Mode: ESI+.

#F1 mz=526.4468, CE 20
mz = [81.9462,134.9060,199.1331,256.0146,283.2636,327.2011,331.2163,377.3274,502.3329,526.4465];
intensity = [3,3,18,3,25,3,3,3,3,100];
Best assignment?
Formula candidates: C31H60NO5+ 0.14.

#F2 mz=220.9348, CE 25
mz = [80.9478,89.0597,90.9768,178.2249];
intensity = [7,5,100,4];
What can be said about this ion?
Reads as inorganic or metal-containing ion. A better scan would help confirm this.

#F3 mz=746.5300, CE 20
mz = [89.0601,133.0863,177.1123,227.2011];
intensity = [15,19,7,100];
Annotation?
Likely formula C36H72O14 ([M+NH4]+, ion C36H76NO14+).
Candidates for C36H72O14 [M+NH4]+, with the chance of each: 51% CCCCCCCCCCCC(=O)OCCOCCOCCOCCOCCOCCOCCOCCOCCOCCOCCOCCO; 49% something else
Peaks: 89.0601: C4H9O2+; 133.0863: C6H13O3+; 177.1123: C8H17O4+; 227.2011: C14H27O2+

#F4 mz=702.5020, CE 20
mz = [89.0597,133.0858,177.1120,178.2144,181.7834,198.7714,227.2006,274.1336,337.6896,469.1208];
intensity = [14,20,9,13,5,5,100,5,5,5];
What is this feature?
Likely CCCCCCCCCCCC(=O)OCCOCCOCCOCCOCCOCCOCCOCCOCCOCCOCCO or a close isomer (C34H68O13, [M+NH4]+). Class: Fatty Acyls.
Candidates for C34H68O13 [M+NH4]+, with the chance of each: 72% CCCCCCCCCCCC(=O)OCCOCCOCCOCCOCCOCCOCCOCCOCCOCCOCCO; 28% something else
Peaks: 89.0597: C4H9O2+; 133.0858: C6H13O3+; 177.1120: C8H17O4+; 227.2006: C14H27O2+

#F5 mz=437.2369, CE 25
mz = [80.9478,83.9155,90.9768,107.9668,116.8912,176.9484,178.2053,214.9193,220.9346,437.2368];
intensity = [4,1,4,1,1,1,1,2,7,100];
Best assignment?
Ion formula probably C18H38NaO10+. This ion alone may not settle the call.

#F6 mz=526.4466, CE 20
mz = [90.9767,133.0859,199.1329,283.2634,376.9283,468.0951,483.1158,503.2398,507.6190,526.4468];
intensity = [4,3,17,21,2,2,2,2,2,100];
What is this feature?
By mass alone: 133.0859 C6H13O3+. Formula candidates: C31H60NO5+ 0.22.

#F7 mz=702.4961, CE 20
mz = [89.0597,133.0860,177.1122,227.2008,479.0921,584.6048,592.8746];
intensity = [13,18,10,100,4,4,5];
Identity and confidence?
By mass alone: 133.0860 C6H13O3+, 89.0597 C4H9O2+.

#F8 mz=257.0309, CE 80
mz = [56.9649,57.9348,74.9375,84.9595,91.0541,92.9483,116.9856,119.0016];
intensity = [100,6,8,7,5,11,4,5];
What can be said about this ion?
Reads as inorganic or metal-containing ion.

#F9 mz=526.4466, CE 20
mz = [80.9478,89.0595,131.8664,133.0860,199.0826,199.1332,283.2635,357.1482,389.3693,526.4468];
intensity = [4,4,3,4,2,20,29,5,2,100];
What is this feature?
By mass alone: 133.0860 C6H13O3+, 89.0595 C4H9O2+.

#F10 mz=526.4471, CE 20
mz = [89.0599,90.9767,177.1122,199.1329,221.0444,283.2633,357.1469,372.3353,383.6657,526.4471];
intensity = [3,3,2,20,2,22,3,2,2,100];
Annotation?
Formula candidates: C31H60NO5+ 0.87. If C31H60NO5+: assigned ions: 283.2633 C18H35O2+, 199.1329 C11H19O3+.

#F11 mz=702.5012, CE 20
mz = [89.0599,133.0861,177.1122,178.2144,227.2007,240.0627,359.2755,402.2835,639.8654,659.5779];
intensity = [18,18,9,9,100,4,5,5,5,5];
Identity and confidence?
Likely CCCCCCCCCCCC(=O)OCCOCCOCCOCCOCCOCCOCCOCCOCCOCCOCCO or a close isomer (C34H68O13, [M+NH4]+). Class: Fatty Acyls.
Candidates for C34H68O13 [M+NH4]+, with the chance of each: 73% CCCCCCCCCCCC(=O)OCCOCCOCCOCCOCCOCCOCCOCCOCCOCCOCCO; 27% something else
Peaks: 89.0599: C4H9O2+; 133.0861: C6H13O3+; 177.1122: C8H17O4+; 227.2007: C14H27O2+

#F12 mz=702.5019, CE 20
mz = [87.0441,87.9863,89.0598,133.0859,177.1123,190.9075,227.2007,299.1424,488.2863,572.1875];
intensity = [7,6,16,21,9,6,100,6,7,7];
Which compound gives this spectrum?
Likely CCCCCCCCCCCC(=O)OCCOCCOCCOCCOCCOCCOCCOCCOCCOCCOCCO or a close isomer (C34H68O13, [M+NH4]+). Class: Fatty Acyls.
Candidates for C34H68O13 [M+NH4]+, with the chance of each: 72% CCCCCCCCCCCC(=O)OCCOCCOCCOCCOCCOCCOCCOCCOCCOCCOCCO; 28% something else
Peaks: 87.0441: C4H7O2+; 89.0598: C4H9O2+; 133.0859: C6H13O3+; 177.1123: C8H17O4+; 227.2007: C14H27O2+

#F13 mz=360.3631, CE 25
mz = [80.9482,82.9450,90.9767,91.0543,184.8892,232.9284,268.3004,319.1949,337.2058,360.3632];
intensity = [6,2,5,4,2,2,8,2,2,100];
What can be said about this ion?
Composition C25H46N+; not identified further.

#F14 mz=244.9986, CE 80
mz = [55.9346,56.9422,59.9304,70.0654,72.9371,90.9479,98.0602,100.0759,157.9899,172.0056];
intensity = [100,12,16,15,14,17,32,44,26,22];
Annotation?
Likely iron adduct ion: FeC7H11NO5+.

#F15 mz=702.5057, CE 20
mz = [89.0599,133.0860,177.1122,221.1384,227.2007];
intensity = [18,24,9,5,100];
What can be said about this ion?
By mass alone: 133.0860 C6H13O3+, 89.0599 C4H9O2+.

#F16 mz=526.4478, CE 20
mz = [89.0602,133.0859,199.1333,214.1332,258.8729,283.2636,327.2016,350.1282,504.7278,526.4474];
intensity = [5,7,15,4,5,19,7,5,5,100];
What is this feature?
By mass alone: 133.0859 C6H13O3+, 89.0602 C4H9O2+.

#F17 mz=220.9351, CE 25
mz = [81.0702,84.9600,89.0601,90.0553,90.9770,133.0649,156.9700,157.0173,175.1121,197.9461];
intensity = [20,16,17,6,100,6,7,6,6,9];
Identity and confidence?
Reads as inorganic or metal-containing ion.

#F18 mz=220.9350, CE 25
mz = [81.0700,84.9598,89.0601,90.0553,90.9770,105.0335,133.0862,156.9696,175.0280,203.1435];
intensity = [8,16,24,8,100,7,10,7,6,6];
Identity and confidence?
Reads as inorganic or metal-containing ion. A better scan would help confirm this.

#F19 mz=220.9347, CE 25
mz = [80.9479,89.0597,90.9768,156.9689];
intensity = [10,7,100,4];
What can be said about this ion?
Reads as inorganic or metal-containing ion. A better scan would help confirm this.

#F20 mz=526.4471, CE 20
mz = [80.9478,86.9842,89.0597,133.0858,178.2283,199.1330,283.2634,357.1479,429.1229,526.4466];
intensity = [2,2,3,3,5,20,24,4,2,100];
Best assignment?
Ion formula probably C31H60NO5+. The call may need more than this one scan.
Peaks: 199.1330: C11H19O3+; 283.2634: C18H35O2+; 526.4466: precursor

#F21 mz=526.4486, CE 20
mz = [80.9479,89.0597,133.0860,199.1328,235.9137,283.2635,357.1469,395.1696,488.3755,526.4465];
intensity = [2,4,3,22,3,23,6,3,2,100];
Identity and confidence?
By mass alone: 133.0860 C6H13O3+, 89.0597 C4H9O2+.

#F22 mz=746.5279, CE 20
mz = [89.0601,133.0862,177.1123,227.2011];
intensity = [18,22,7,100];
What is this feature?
Tentatively CCCCCCCCCCCC(=O)OCCOCCOCCOCCOCCOCCOCCOCCOCCOCCOCCOCCO or a related isomer (C36H72O14, [M+NH4]+). Class: Fatty Acyls.
Candidates for C36H72O14 [M+NH4]+, with the chance of each: 68% CCCCCCCCCCCC(=O)OCCOCCOCCOCCOCCOCCOCCOCCOCCOCCOCCOCCO; 32% something else
Peaks: 89.0601: C4H9O2+; 133.0862: C6H13O3+; 177.1123: C8H17O4+; 227.2011: C14H27O2+

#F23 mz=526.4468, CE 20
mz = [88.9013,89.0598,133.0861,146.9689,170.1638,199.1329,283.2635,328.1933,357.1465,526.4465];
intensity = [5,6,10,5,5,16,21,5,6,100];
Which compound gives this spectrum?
By mass alone: 133.0861 C6H13O3+, 89.0598 C4H9O2+.

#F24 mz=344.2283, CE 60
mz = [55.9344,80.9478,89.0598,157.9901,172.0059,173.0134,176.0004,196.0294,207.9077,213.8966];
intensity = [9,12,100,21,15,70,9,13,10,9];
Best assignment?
[M+NH4]+ of C14H30O8; best candidate, uncertain: heptaethylene glycol, OCCOCCOCCOCCOCCOCCOCCO. Much of the strong signal is not assigned to this ion.

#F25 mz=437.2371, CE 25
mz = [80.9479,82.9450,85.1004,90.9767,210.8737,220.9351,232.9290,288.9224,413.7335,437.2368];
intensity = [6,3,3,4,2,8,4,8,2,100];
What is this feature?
Ion formula probably C18H38NaO10+. This ion alone may not settle the call.

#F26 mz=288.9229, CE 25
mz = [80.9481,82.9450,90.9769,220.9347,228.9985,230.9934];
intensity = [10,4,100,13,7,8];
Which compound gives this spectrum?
Reads as inorganic or metal-containing ion.

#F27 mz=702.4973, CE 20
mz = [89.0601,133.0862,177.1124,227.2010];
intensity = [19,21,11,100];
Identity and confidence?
Likely CCCCCCCCCCCC(=O)OCCOCCOCCOCCOCCOCCOCCOCCOCCOCCOCCO or a close isomer (C34H68O13, [M+NH4]+). Class: Fatty Acyls.
Candidates for C34H68O13 [M+NH4]+, with the chance of each: 74% CCCCCCCCCCCC(=O)OCCOCCOCCOCCOCCOCCOCCOCCOCCOCCOCCO; 26% something else
Peaks: 89.0601: C4H9O2+; 133.0862: C6H13O3+; 177.1124: C8H17O4+; 227.2010: C14H27O2+

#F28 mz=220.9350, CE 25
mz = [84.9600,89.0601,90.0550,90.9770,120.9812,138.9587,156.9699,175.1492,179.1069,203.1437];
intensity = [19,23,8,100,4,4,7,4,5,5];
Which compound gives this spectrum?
Reads as inorganic or metal-containing ion. A better scan would help confirm this.

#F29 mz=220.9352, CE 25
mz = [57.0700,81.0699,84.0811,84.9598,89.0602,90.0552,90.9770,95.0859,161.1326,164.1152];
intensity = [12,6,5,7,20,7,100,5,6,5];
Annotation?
Reads as inorganic or metal-containing ion. A better scan would help confirm this.

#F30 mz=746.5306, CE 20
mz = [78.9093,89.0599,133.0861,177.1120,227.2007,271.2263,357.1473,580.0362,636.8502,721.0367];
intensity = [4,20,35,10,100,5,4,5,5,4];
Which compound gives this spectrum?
By mass alone: 133.0861 C6H13O3+, 89.0599 C4H9O2+.

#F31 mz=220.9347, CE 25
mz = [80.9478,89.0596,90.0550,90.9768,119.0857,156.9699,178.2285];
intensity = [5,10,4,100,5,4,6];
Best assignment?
Reads as inorganic or metal-containing ion. A better scan would help confirm this.

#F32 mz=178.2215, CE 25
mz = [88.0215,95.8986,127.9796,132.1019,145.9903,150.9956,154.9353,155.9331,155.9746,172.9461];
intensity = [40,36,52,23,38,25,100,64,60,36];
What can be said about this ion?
No annotation.

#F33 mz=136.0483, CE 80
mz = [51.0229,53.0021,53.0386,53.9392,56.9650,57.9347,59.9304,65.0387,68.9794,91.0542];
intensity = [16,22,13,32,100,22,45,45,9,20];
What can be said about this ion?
Unknown.

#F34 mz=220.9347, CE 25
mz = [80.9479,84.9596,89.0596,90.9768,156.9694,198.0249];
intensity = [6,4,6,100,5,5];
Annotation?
Reads as inorganic or metal-containing ion. A better scan would help confirm this.

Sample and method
Organism listed for the study: Homo sapiens
Study: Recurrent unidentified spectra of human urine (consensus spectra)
